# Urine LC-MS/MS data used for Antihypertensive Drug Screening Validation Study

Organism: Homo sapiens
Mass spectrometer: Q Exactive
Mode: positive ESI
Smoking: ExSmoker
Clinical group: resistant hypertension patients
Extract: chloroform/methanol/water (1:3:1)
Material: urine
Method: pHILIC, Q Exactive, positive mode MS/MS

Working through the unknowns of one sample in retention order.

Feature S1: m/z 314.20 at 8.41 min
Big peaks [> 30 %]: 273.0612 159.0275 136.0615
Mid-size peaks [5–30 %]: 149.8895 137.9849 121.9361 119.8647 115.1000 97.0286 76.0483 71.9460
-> By mass alone: 97.0286 C5H5O2+. No formula scored well. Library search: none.

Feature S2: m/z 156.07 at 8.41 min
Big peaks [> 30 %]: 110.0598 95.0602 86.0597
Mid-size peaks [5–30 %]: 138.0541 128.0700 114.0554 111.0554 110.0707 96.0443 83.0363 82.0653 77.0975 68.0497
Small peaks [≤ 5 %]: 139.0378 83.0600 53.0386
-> By mass alone: 95.0602 C5H7N2+, 82.0653 C5H8N+. No formula scored well. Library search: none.

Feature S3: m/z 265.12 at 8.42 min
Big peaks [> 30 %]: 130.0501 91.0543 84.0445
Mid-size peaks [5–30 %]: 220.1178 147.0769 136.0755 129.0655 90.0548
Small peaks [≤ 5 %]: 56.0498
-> By mass alone: 136.0755 C8H10NO+, 130.0501 C5H8NO3+, 129.0655 C5H9N2O2+, 91.0543 C7H7+, 90.0548 C3H8NO2+, 84.0445 C4H6NO+. Often a marker: 91.0543 (benzyl or tropylium), 84.0445 (glutamate or glutamine fragment); isomers are possible. No formula scored well. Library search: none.

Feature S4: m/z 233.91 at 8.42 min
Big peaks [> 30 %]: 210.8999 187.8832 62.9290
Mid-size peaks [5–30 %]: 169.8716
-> Reads as inorganic or metal-containing ion. Estimated probability 0.80.

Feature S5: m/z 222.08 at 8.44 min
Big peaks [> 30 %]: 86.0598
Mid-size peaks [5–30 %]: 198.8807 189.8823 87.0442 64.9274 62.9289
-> By mass alone: 87.0442 C4H7O2+, 86.0598 C4H8NO+. No formula scored well. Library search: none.

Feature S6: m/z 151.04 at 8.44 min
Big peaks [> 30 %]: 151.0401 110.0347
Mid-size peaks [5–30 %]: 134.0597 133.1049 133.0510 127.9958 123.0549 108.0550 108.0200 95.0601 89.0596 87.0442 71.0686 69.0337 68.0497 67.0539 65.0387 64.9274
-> By mass alone: 89.0596 C4H9O2+, 87.0442 C4H7O2+, 69.0337 C4H5O+, 65.0387 C5H5+. Often a marker: 89.0596 (polyethylene glycol unit); isomers are possible. No formula scored well. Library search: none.

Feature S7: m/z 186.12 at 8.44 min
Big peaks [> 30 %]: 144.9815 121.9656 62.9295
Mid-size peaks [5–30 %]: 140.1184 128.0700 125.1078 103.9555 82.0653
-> By mass alone: 125.1078 C7H13N2+. No formula scored well. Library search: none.

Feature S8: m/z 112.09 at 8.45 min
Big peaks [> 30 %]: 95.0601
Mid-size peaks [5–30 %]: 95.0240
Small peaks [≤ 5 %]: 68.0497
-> No formula scored well. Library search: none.

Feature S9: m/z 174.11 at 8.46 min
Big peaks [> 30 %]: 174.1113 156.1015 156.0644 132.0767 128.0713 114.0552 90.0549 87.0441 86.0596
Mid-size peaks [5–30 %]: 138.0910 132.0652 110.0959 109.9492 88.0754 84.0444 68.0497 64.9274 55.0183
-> By mass alone: 114.0552 C5H8NO2+, 110.0959 C7H12N+. No formula scored well. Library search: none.

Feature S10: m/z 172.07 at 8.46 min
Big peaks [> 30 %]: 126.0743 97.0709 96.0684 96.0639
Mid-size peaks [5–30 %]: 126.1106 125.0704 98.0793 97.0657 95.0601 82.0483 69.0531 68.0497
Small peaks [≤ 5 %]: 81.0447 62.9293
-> By mass alone: 125.0704 C6H9N2O+, 95.0601 C5H7N2+, 68.0497 C4H6N+. No formula scored well. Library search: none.

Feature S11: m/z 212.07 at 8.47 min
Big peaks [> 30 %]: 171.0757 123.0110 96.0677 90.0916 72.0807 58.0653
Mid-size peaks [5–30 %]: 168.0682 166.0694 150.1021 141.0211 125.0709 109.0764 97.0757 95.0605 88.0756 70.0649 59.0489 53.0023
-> By mass alone: 109.0764 C6H9N2+, 97.0757 C5H9N2+, 95.0605 C5H7N2+, 90.0916 C4H12NO+, 88.0756 C4H10NO+, 72.0807 C4H10N+, 70.0649 C4H8N+, 59.0489 C3H7O+, 58.0653 C3H8N+. No formula scored well. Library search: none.

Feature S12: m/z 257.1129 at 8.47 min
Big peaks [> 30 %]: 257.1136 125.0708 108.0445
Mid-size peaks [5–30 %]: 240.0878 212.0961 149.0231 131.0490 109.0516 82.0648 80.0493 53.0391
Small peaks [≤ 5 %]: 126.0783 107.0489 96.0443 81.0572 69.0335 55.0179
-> By mass alone: 125.0708 C6H9N2O+, 108.0445 C6H6NO+, 96.0443 C5H6NO+, 82.0648 C5H8N+, 80.0493 C5H6N+. No formula scored well. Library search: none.

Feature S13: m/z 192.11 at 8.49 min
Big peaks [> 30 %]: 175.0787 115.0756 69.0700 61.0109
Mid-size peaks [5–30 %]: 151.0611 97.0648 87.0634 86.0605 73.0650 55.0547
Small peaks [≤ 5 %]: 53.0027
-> By mass alone: 115.0756 C6H11O2+, 97.0648 C6H9O+, 86.0605 C4H8NO+, 73.0650 C4H9O+, 69.0700 C5H9+, 55.0547 C4H7+. No formula scored well. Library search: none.

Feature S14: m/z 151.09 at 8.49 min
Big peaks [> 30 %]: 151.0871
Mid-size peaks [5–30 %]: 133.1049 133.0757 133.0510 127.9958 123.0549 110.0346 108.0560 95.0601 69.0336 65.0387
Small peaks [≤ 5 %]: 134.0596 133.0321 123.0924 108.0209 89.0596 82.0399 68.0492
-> No formula scored well. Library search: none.

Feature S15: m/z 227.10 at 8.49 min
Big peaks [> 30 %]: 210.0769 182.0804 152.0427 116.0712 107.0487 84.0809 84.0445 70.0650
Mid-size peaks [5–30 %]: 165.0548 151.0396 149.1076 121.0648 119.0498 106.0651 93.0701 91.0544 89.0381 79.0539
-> By mass alone: 84.0809 C5H10N+, 84.0445 C4H6NO+, 70.0650 C4H8N+. Often a marker: 84.0809 (lysine or pipecolate immonium), 84.0445 (glutamate or glutamine fragment), 70.0650 (proline immonium); isomers are possible. No formula scored well. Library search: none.

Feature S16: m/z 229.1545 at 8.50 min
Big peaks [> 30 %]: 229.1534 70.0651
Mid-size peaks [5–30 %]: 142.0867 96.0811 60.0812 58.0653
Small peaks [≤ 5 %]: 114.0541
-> By mass alone: 142.0867 C7H12NO2+, 96.0811 C6H10N+, 70.0651 C4H8N+, 60.0812 C3H10N+, 58.0653 C3H8N+. Often a marker: 70.0651 (proline immonium); isomers are possible. No formula scored well. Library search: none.

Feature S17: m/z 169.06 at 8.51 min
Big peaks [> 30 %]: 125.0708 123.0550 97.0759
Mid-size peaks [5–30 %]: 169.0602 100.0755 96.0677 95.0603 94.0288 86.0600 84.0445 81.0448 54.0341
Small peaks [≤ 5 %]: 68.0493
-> By mass alone: 125.0708 C6H9N2O+, 123.0550 C6H7N2O+, 100.0755 C5H10NO+, 97.0759 C5H9N2+, 95.0603 C5H7N2+, 94.0288 C5H4NO+, 86.0600 C4H8NO+, 84.0445 C4H6NO+, 81.0448 C4H5N2+, 54.0341 C3H4N+. No formula scored well. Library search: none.

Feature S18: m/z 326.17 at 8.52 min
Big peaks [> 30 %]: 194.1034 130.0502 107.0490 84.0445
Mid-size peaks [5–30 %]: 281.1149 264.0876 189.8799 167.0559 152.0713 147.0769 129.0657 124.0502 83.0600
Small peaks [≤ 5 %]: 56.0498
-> By mass alone: 147.0769 C5H11N2O3+, 130.0502 C5H8NO3+, 129.0657 C5H9N2O2+, 124.0502 C5H6N3O+, 107.0490 C7H7O+, 84.0445 C4H6NO+, 83.0600 C4H7N2+. Often a marker: 84.0445 (glutamate or glutamine fragment); isomers are possible. No formula scored well. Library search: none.

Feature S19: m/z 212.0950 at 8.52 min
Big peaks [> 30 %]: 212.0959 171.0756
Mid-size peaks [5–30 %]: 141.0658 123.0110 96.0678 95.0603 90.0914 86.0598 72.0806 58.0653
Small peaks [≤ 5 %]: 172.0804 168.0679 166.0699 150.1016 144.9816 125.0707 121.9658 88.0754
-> By mass alone: 95.0603 C5H7N2+, 90.0914 C4H12NO+, 72.0806 C4H10N+, 58.0653 C3H8N+. No formula scored well. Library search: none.

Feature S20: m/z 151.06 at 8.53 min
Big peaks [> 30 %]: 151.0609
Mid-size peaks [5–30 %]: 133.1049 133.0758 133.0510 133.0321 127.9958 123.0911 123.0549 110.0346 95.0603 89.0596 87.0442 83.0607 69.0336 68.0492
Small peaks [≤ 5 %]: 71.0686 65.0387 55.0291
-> By mass alone: 133.0510 C6H5N4+, 123.0549 C6H7N2O+, 110.0346 C4H4N3O+, 95.0603 C5H7N2+, 89.0596 C4H9O2+, 87.0442 C4H7O2+, 83.0607 C4H7N2+, 68.0492 C4H6N+, 55.0291 C2H3N2+. Often a marker: 89.0596 (polyethylene glycol unit); isomers are possible. No formula scored well. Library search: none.

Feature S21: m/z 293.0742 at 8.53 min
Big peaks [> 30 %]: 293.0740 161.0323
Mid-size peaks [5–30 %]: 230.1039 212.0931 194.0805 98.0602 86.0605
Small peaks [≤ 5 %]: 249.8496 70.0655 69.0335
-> By mass alone: 98.0602 C5H8NO+, 86.0605 C4H8NO+. No formula scored well. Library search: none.

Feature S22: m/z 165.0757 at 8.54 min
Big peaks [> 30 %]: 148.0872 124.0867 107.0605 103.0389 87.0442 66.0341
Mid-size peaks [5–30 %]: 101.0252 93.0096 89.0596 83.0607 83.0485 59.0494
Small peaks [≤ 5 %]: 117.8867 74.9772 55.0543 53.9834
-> By mass alone: 107.0605 C6H7N2+, 103.0389 C4H7O3+, 89.0596 C4H9O2+, 87.0442 C4H7O2+, 83.0607 C4H7N2+, 66.0341 C4H4N+, 59.0494 C3H7O+. Often a marker: 89.0596 (polyethylene glycol unit); isomers are possible. No formula scored well. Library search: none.

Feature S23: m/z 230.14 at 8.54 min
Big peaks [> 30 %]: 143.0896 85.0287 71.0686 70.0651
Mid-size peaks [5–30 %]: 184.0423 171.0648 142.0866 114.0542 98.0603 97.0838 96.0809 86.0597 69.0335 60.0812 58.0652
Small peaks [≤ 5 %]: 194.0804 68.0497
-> By mass alone: 142.0866 C7H12NO2+, 98.0603 C5H8NO+, 96.0809 C6H10N+, 86.0597 C4H8NO+, 85.0287 C4H5O2+, 70.0651 C4H8N+, 69.0335 C4H5O+, 60.0812 C3H10N+, 58.0652 C3H8N+. Often a marker: 85.0287 (the acylcarnitine marker), 70.0651 (proline immonium); isomers are possible. No formula scored well. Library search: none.

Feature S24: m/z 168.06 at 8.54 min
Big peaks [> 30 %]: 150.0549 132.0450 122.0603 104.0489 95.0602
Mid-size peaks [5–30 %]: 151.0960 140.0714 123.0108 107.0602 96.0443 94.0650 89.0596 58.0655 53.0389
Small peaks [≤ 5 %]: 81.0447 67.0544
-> By mass alone: 107.0602 C6H7N2+, 95.0602 C5H7N2+, 94.0650 C6H8N+, 53.0389 C4H5+. No formula scored well. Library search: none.

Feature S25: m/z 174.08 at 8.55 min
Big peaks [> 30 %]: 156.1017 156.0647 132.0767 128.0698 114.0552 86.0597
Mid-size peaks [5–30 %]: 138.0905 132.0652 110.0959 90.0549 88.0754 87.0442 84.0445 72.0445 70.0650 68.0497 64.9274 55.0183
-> By mass alone: 110.0959 C7H12N+, 70.0650 C4H8N+, 68.0497 C4H6N+. No formula scored well. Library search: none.
